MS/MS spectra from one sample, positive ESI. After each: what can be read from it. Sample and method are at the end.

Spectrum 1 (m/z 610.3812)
# Major (15 to 50%)
542.339,245.065 [C8H11N3O6+•],239.237 [C16H31O+],145.050 [C6H9O4+],127.039 [C6H7O3+],109.102 [C8H13+],101.024 [C4H5O3+],97.029 [C5H5O2+],95.086 [C7H11+],93.056 [C3H9O3+],85.029 [C4H5O2+],81.071 [C6H9+]
# Dominant (over 50%)
313.273,175.060 [C7H11O5+]
Call: Ion formula probably C30H52N5O8+. The call may need more than this one scan. Retention 6.7 min.

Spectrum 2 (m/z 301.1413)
# Trace (up to 4%)
223.210,173.967,143.087 [C11H11+ loss of C5H11NaO4]
# Minor (4 to 15%)
165.070 [C13H9+ loss of C3H13NaO4],87.045 [C4H7O2+],79.056
# Major (15 to 50%)
115.039 [C5H7O3+ loss of C11H15NaO]
# Dominant (over 50%)
301.141 [C16H22NaO4+ (precursor)]
Call: Ion formula probably C16H22NaO4+. Retention 6.8 min.

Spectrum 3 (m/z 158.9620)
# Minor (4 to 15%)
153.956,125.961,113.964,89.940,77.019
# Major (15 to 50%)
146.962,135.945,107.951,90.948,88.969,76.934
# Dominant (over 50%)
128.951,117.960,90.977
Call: Likely inorganic or metal-containing ion. Retention 6.8 min.

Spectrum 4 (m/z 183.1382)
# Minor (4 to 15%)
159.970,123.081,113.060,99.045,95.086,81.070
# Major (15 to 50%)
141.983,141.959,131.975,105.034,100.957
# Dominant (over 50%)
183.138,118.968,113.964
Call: Ion formula probably C11H19O2+. Another ion of the same compound would help confirm this. Much of the strong signal is not assigned to this ion. Retention 6.9 min.

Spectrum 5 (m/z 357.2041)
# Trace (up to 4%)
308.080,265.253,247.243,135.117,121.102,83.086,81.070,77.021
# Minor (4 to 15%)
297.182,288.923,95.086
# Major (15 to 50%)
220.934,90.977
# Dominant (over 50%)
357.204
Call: Ion formula probably C20H30NaO4+. Another ion of the same compound would help confirm this. Retention 7.0 min.

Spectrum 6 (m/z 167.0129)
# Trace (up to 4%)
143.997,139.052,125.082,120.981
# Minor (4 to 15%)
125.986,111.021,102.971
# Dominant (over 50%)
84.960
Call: Likely inorganic or metal-containing ion. Retention 7.1 min.

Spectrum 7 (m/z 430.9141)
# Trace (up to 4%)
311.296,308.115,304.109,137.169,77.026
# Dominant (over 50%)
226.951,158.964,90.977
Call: Probably not a sample metabolite as such: salt cluster ion, C6H6O12Na7+. Retention 7.4 min.

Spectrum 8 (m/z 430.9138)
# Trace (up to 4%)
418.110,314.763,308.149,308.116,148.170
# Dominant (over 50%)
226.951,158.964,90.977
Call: Probably not a sample metabolite as such: salt cluster ion, C6H6O12Na7+. Retention 7.9 min.

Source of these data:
Sample origin: Stachytarpheta cayennensis
MS platform: Q Exactive
This injection: method: C18 reverse phase, positive mode, Q Exactive; extract: methanol-water (4:1); latitude and longitude as deposited: 21.64 N, 158.07 W; material: plant
Data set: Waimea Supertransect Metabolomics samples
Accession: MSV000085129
